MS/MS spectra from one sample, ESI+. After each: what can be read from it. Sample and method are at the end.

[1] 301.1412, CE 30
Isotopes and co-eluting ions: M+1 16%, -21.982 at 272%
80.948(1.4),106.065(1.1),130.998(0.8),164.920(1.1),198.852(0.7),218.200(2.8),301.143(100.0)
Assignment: The ion is C16H22NaO4+. Another ion of the same compound would help confirm this. RT 0.3 min.

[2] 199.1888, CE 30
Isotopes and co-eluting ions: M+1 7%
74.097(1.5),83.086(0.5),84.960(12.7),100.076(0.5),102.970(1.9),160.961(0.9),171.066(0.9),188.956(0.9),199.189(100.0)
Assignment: The ion is C12H24NO+. What was isolated is the M+1 isotope of that ion. RT 0.5 min.

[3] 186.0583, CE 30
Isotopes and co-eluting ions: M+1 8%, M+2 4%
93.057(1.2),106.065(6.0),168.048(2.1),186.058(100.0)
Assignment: Best ion formula, uncertain: C8H12NO2S+. The call may need more than this one scan. Estimated probability 0.58. RT 0.3 min.
Peaks: 186.058 = C8H12NO2S+ precursor; 168.048 = C8H10NOS+; 106.065 = C7H8N+; 93.057 = C6H7N+•

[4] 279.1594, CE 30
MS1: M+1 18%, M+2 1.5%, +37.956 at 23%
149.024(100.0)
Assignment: Tentatively Dibutyl phthalate, CCCCOC(=O)c1ccccc1C(=O)OCCCC or a related isomer (C16H22O4, [M+H]+). Estimated probability 0.52. RT 0.5 min.
Peaks: 149.024 = C8H5O3+
Candidates for C16H22O4 [M+H]+, with the chance of each: Dibutyl phthalate, CCCCOC(=O)c1ccccc1C(=O)OCCCC, p=0.48; Diisobutyl phthalate, CC(C)COC(=O)c1ccccc1C(=O)OCC(C)C, p=0.07; Octyl hydrogen phthalate, CCCCCCCCOC(=O)c1ccccc1C(=O)O, p=0.05; other, p=0.40

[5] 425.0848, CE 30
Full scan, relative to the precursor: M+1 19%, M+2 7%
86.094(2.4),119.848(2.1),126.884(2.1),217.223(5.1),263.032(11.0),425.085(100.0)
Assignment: Best ion formula, uncertain: C20H18NaO9+. RT 0.4 min.

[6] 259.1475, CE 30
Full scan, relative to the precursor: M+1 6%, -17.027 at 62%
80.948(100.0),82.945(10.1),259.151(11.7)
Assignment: Best ion formula, uncertain: C12H23N2O2S+. Another ion of the same compound would help confirm this. RT 0.3 min.

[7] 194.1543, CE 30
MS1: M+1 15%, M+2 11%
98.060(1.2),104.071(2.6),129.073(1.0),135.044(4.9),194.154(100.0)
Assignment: The ion is C12H20NO+. Another ion of the same compound would help confirm this. RT 0.4 min.

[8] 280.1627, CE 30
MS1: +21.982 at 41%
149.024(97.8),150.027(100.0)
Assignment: The ion is C16H23O4+. What was isolated is the M+1 isotope of that ion. RT 0.4 min.

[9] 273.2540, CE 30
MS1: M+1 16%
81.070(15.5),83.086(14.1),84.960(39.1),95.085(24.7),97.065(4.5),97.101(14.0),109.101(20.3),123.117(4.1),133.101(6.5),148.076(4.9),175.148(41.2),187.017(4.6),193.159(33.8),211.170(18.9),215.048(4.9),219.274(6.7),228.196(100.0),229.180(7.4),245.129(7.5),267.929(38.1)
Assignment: Best ion formula, uncertain: C15H33N2O2+. Another ion of the same compound would help confirm this. Estimated probability 0.77. RT 0.5 min.
Peaks: 228.196 = C13H26NO2+; 133.101 = C10H13+; 123.117 = C9H15+; 109.101 = C8H13+; 97.101 = C7H13+; 97.065 = C6H9O+; 95.085 = C7H11+; 83.086 = C6H11+; 81.070 = C6H9+

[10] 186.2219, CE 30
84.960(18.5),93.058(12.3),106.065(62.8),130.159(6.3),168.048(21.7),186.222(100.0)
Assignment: The ion is C12H28N+. This scan alone may not settle the call. The spectrum may be mixed. RT 0.5 min.

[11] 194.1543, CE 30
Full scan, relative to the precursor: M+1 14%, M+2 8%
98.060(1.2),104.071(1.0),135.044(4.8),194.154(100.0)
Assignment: The ion is C12H20NO+. Another ion of the same compound would help confirm this. RT 0.3 min.

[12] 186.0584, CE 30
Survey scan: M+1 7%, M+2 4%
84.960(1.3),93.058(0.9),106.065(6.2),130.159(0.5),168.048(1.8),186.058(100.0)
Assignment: Best ion formula, uncertain: C8H12NO2S+. Estimated probability 0.62. RT 0.5 min.
Peaks: 186.058 = C8H12NO2S+ precursor; 168.048 = C8H10NOS+; 106.065 = C7H8N+; 93.058 = C6H7N+•

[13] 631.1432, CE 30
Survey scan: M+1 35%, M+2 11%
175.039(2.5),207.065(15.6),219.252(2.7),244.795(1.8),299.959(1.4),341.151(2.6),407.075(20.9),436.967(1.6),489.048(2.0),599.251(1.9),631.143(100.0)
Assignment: Likely Disinapoyl Hexoside, COc1cc(C=CC(=O)OC2OC(CO)C(O)C(O)C2OC(=O)C=Cc2cc(OC)c(O)c(OC)c2)cc(OC)c1O or a close isomer (C28H32O14, [M+K]+). Estimated probability 0.83. RT 0.5 min.
Peaks: 631.143 = C28H32KO14+ precursor; 407.075 = C17H20KO9+; 341.151 = C19H26KO3+; 207.065 = C11H11O4+; 175.039 = C10H7O3+
Candidates for C28H32O14 [M+K]+, with the chance of each: Disinapoyl Hexoside, COc1cc(C=CC(=O)OC2OC(CO)C(O)C(O)C2OC(=O)C=Cc2cc(OC)c(O)c(OC)c2)cc(OC)c1O, p=0.49; COc1cc(C=CC(=O)OC2OC(CO)C(O)C(OC(=O)C=Cc3cc(OC)c(O)c(OC)c3)C2O)cc(OC)c1O, p=0.09; COc1cc(C=CC(=O)OCC2OC(OC(=O)C=Cc3cc(OC)c(O)c(OC)c3)C(O)C(O)C2O)cc(OC)c1O, p=0.04; other, p=0.38

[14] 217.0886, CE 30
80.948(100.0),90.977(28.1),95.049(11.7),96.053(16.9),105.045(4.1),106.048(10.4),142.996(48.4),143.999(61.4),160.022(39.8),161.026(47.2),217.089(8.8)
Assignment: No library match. Formula: undetermined. Neutral losses: C4H8 to 161.026. Low-mass fragments fit 95.049 C6H7O+. RT 0.3 min.

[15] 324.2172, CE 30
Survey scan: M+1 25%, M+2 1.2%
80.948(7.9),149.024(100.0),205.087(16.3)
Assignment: C18H30NO4+; most likely C18H26O4 as [M+NH4]+. No structure assigned. Estimated probability 0.98. RT 0.3 min.
Peaks: 149.024 = C8H5O3+
Candidates for C18H26O4 [M+NH4]+, with the chance of each: 1-O-butyl 2-O-hexyl benzene-1,2-dicarboxylate, CCCCCCOC(=O)c1ccccc1C(=O)OCCCC, p=0.12; other, p=0.88

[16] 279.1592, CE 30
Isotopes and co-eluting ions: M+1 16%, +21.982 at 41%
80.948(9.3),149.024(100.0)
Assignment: Tentatively Dibutyl phthalate, CCCCOC(=O)c1ccccc1C(=O)OCCCC or a related isomer (C16H22O4, [M+H]+). Estimated probability 0.52. RT 0.4 min.
Peaks: 149.024 = C8H5O3+
Candidates for C16H22O4 [M+H]+, with the chance of each: Dibutyl phthalate, CCCCOC(=O)c1ccccc1C(=O)OCCCC, p=0.48; Diisobutyl phthalate, CC(C)COC(=O)c1ccccc1C(=O)OCC(C)C, p=0.09; Octyl hydrogen phthalate, CCCCCCCCOC(=O)c1ccccc1C(=O)O, p=0.05; Butyl isobutyl phthalate, CCCCOC(=O)c1ccccc1C(=O)OCC(C)C, p=0.04; other, p=0.34

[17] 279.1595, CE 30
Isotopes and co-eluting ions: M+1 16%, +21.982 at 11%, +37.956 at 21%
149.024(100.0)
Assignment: Likely Dibutyl phthalate, CCCCOC(=O)c1ccccc1C(=O)OCCCC or a close isomer (C16H22O4, [M+H]+). Estimated probability 0.81. RT 0.5 min.
Peaks: 149.024 = C8H5O3+
Candidates for C16H22O4 [M+H]+, with the chance of each: Dibutyl phthalate, CCCCOC(=O)c1ccccc1C(=O)OCCCC, p=0.41; Diisobutyl phthalate, CC(C)COC(=O)c1ccccc1C(=O)OCC(C)C, p=0.04; Octyl hydrogen phthalate, CCCCCCCCOC(=O)c1ccccc1C(=O)O, p=0.03; other, p=0.52

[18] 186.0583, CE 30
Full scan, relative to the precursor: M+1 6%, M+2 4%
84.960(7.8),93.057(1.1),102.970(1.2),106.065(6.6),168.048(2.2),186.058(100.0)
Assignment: Best ion formula, uncertain: C8H12NO2S+. Estimated probability 0.62. RT 0.4 min.
Peaks: 186.058 = C8H12NO2S+ precursor; 168.048 = C8H10NOS+; 106.065 = C7H8N+; 93.057 = C6H7N+•

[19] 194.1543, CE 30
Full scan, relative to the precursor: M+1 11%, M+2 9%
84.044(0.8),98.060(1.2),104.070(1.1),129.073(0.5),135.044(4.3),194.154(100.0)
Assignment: The ion is C12H20NO+. Another ion of the same compound would help confirm this. RT 0.5 min.

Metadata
Species: Arabidopsis thaliana
Mass spectrometer: Thermo Q Exactive HF hybrid Orbitrap
Sample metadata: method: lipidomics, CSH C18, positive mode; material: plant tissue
Title: Arabidopsis Nit1 knockout metabolomics
